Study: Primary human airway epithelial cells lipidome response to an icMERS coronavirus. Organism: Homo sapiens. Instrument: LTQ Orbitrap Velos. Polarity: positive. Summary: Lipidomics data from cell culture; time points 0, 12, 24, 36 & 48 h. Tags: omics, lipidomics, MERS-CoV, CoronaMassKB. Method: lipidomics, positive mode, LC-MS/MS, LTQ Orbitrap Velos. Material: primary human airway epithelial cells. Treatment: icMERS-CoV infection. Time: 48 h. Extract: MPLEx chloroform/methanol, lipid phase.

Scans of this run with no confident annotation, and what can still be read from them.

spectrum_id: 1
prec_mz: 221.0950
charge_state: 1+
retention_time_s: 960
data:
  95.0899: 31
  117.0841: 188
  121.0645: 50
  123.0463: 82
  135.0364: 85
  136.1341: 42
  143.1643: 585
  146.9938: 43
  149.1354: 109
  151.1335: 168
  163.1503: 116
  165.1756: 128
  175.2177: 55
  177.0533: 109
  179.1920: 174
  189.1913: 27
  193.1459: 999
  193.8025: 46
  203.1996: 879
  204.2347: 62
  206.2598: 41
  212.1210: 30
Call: The ion is C16H13O+. A better scan would help confirm this. Some main peaks are unassigned, so the spectrum may be mixed.

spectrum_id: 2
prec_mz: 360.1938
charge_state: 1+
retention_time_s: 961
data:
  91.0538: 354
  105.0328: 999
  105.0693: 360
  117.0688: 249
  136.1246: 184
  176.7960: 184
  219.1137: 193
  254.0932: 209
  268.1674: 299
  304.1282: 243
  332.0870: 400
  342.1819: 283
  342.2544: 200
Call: Best ion formula, uncertain: C24H26NO2+. Confidence 0.77.
Fragment ions: 342.1819 = C24H24NO+ (H2O lost) | 268.1674 = C18H22NO+ (C6H4O lost) | 117.0688 = C9H9+ | 105.0693 = C8H9+ | 105.0328 = C7H5O+ | 91.0538 = C7H7+

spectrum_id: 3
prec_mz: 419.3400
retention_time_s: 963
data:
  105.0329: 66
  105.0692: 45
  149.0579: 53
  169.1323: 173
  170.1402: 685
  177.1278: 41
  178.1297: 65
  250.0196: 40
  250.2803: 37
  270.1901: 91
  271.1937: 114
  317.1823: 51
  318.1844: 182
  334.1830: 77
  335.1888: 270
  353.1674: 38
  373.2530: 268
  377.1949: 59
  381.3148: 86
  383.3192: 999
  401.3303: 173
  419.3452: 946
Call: Neutral losses: H2O to 401.3303, 2 H2O to 383.3192.

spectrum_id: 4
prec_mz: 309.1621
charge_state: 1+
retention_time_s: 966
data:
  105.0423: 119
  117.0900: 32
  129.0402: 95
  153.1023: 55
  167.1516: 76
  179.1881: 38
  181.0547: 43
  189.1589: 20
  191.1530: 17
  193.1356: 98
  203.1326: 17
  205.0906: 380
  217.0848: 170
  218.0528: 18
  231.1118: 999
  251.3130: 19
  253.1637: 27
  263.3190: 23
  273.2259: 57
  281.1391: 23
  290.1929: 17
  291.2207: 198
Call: The ion is C24H21+. A better scan would help confirm this. Some main peaks are unassigned, so the spectrum may be mixed.

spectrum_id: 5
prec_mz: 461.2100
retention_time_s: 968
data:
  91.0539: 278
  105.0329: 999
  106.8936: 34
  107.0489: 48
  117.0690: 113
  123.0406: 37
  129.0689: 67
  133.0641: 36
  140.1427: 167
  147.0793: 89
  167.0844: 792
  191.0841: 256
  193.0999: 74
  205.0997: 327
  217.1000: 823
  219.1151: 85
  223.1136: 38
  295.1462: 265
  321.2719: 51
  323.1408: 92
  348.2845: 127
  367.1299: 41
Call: Fragments with one fitting formula: 140.1427 C9H18N+, 129.0689 C10H9+, 117.0690 C9H9+, 91.0539 C7H7+.

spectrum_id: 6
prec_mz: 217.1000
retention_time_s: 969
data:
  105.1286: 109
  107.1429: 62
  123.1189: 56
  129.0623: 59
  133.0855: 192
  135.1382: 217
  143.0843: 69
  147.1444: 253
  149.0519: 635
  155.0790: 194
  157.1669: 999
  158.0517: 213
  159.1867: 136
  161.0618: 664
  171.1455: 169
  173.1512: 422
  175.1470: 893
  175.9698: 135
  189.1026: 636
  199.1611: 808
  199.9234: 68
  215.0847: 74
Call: Unassigned.

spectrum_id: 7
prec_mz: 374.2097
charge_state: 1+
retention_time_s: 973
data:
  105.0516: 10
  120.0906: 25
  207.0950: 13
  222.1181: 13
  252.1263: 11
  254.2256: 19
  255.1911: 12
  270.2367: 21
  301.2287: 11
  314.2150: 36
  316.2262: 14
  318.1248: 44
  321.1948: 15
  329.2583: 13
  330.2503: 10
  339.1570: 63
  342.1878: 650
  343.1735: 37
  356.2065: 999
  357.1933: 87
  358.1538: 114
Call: Best ion formula, uncertain: C22H29FNO3+. Some main peaks are unassigned, so the spectrum may be mixed.

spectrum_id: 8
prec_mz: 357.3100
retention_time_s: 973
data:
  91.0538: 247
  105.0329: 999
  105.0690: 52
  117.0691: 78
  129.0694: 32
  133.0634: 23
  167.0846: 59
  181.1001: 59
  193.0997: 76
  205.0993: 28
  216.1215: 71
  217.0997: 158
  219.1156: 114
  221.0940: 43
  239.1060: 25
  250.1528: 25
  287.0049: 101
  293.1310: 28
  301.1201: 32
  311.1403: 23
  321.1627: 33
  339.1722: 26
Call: Fragments with one fitting formula: 117.0691 C9H9+, 105.0690 C8H9+, 91.0538 C7H7+. Candidate ion formulas, none certain: C20H41N2O3+ (score 0.36, explains 52%).

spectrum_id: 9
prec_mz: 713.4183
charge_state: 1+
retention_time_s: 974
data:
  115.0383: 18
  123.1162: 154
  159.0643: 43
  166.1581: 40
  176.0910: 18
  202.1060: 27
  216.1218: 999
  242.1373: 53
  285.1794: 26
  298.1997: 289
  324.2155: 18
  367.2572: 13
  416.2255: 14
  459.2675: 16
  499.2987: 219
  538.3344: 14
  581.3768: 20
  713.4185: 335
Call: Best ion formula, uncertain: C36H61N2O12+. Confidence 0.67.
Fragment ions: 713.4185 = C36H61N2O12+ (precursor) | 499.2987 = C25H43N2O8+ | 298.1997 = C16H28NO4+ | 242.1373 = C12H20NO4+ | 216.1218 = C10H18NO4+ | 159.0643 = C7H11O4+ | 123.1162 = C9H15+

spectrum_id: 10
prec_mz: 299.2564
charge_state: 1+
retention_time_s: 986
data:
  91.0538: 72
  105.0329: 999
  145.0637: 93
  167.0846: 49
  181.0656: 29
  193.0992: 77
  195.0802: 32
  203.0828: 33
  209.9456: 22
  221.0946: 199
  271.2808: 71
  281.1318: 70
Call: The ion is C18H35O3+. This ion alone may not settle the call.

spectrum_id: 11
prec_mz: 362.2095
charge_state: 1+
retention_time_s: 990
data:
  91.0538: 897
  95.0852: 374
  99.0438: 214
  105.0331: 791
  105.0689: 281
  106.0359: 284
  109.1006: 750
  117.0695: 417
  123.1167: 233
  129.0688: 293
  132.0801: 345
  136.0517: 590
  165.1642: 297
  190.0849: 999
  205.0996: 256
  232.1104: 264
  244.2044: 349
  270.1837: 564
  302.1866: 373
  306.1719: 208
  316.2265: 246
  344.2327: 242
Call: Best ion formula, uncertain: C24H28NO2+. Confidence 0.57.
Fragment ions: 270.1837 = C18H24NO+ (C6H4O lost) | 232.1104 = C17H14N+ (C7H14O2 lost) | 205.0996 = C16H13+ (C8H15NO2 lost) | 190.0849 = C11H12NO2+ (C13H16 lost) | 136.0517 = C8H8O2+• | 132.0801 = C9H10N+ | 129.0688 = C10H9+ | 123.1167 = C9H15+ | 117.0695 = C9H9+ | 109.1006 = C8H13+ | 105.0689 = C8H9+ | 105.0331 = C7H5O+ | 99.0438 = C5H7O2+ | 95.0852 = C7H11+ | 91.0538 = C7H7+

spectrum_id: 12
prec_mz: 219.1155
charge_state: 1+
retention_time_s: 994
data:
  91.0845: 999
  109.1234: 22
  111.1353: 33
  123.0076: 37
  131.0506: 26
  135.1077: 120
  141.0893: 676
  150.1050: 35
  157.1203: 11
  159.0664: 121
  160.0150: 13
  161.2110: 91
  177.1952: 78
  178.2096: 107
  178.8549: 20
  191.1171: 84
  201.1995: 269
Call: The ion is C17H15+. A better scan would help confirm this. Some main peaks are unassigned, so the spectrum may be mixed.

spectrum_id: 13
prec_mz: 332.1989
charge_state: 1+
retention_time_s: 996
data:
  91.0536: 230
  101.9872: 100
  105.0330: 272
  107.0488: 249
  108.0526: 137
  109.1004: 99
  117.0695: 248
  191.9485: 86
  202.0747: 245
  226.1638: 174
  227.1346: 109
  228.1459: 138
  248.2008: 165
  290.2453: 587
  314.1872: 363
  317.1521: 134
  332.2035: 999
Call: Neutral losses: H2O to 314.1872. Fragments with one fitting formula: 117.0695 C9H9+, 109.1004 C8H13+, 107.0488 C7H7O+, 91.0536 C7H7+.

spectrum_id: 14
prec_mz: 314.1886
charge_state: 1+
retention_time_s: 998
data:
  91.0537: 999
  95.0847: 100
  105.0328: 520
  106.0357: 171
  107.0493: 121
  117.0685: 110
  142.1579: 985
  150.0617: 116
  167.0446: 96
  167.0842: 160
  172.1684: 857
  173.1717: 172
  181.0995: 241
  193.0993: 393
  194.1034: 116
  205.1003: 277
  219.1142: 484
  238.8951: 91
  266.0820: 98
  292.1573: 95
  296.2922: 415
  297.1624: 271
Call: Neutral losses: NH3 to 297.1624. Candidate ion formulas, none certain: C15H28N3O2S+ (score 0.54, explains 77%). Top candidate: [M+H]+ of C15H27N3O2S. If C15H28N3O2S+: main product ions: 297.1624 C15H25N2O2S+, 219.1142 C9H19N2O2S+, 205.1003 C8H17N2O2S+, 193.0993 C7H17N2O2S+, 181.0995 C6H17N2O2S+, 172.1684 C10H22NO+, 142.1579 C9H20N+, 117.0685 C9H9+, 107.0493 C7H7O+, 105.0328 C7H5O+, 95.0847 C7H11+, 91.0537 C7H7+.

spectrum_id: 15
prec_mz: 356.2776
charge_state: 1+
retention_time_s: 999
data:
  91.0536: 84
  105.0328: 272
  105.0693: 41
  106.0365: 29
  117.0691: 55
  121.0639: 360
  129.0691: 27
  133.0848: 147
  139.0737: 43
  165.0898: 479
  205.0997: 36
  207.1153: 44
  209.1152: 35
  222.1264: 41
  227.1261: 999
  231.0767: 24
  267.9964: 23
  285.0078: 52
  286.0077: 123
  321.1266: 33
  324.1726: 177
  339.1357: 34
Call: Tentatively CC(C)(C)CC(C)(C)c1ccc(OCCOCCOCCO)cc1 (C20H34O4, [M+NH4]+). Class: Benzene and substituted derivatives. Confidence 0.52.
Fragment ions: 227.1261 = C12H19O4+ (C8H19N lost) | 165.0898 = C10H13O2+ (C10H25NO2 lost) | 139.0737 = C8H11O2+ | 121.0639 = C8H9O+ | 117.0691 = C9H9+ | 105.0693 = C8H9+ | 105.0328 = C7H5O+ | 91.0536 = C7H7+
Structure candidates for C20H34O4 [M+NH4]+, most likely first: CC(C)(C)CC(C)(C)c1ccc(OCCOCCOCCO)cc1 0.52 | something else 0.48

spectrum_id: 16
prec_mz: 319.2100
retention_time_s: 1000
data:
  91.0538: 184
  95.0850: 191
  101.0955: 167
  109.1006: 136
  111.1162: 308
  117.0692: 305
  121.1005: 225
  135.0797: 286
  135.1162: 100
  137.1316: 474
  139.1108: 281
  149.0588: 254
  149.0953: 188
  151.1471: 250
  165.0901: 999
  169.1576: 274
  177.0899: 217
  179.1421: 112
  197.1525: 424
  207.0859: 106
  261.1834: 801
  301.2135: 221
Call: Fragments with one fitting formula: 151.1471 C11H19+, 149.0953 C10H13O+, 137.1316 C10H17+, 135.1162 C10H15+, 121.1005 C9H13+, 117.0692 C9H9+, 111.1162 C8H15+, 109.1006 C8H13+, 95.0850 C7H11+, 91.0538 C7H7+.

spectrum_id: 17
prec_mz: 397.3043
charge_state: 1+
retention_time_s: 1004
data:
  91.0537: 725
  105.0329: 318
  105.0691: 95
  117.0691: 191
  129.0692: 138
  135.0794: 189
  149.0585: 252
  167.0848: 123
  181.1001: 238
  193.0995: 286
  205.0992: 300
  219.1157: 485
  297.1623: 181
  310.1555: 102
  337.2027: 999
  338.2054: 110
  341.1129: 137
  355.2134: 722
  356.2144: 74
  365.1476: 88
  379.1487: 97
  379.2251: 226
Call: Fragments with one fitting formula: 129.0692 C10H9+, 117.0691 C9H9+, 105.0691 C8H9+, 91.0537 C7H7+.

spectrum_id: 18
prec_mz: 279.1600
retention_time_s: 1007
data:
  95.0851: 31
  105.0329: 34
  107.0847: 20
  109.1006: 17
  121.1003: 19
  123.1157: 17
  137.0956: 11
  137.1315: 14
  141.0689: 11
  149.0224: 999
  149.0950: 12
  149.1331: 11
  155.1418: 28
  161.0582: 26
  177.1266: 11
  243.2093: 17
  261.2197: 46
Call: Candidate ion formulas, none certain: C13H27O4S+ (score 0.48, explains 81%).

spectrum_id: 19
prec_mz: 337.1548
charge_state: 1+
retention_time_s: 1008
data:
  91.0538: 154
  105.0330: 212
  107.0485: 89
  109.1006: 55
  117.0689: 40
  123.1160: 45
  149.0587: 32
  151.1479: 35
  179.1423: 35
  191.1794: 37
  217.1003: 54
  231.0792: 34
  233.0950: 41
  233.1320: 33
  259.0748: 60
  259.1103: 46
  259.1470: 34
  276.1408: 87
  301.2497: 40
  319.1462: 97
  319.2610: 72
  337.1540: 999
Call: Fragments with one fitting formula: 151.1479 C11H19+, 123.1160 C9H15+, 117.0689 C9H9+, 109.1006 C8H13+, 91.0538 C7H7+. Candidate ion formulas, none certain: C17H25N2O3S+ (score 0.21, explains 82%).

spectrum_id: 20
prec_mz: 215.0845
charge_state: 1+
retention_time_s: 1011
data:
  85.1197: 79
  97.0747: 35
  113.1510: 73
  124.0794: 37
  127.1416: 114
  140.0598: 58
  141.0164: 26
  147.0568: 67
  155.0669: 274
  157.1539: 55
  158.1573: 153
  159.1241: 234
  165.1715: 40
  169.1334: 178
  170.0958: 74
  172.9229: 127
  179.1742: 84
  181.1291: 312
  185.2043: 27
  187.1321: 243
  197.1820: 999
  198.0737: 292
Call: No confident match or formula.

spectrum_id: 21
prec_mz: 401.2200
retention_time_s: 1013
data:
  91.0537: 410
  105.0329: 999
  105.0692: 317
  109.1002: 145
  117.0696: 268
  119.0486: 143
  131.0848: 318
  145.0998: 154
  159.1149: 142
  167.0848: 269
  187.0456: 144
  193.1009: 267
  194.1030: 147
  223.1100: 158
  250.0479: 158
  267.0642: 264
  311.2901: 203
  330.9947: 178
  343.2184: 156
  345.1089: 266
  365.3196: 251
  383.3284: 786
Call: Best ion formula, uncertain: C26H29N2O2+. Confidence 0.57.
Fragment ions: 223.1100 = C16H15O+ (C10H14N2O lost) | 194.1030 = C10H14N2O2+• | 193.1009 = C15H13+ | 167.0848 = C13H11+ | 145.0998 = C11H13+ | 131.0848 = C10H11+ | 119.0486 = C8H7O+ | 117.0696 = C9H9+ | 109.1002 = C8H13+ | 105.0692 = C8H9+ | 105.0329 = C7H5O+ | 91.0537 = C7H7+

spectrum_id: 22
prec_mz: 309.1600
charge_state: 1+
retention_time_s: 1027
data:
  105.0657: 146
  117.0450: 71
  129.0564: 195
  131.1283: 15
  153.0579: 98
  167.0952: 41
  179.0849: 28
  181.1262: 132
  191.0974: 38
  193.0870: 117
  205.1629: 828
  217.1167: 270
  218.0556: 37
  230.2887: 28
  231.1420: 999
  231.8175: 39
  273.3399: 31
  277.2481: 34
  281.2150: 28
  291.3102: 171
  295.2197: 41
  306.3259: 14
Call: The ion is C24H21+. A better scan would help confirm this. Some main peaks are unassigned, so the spectrum may be mixed.
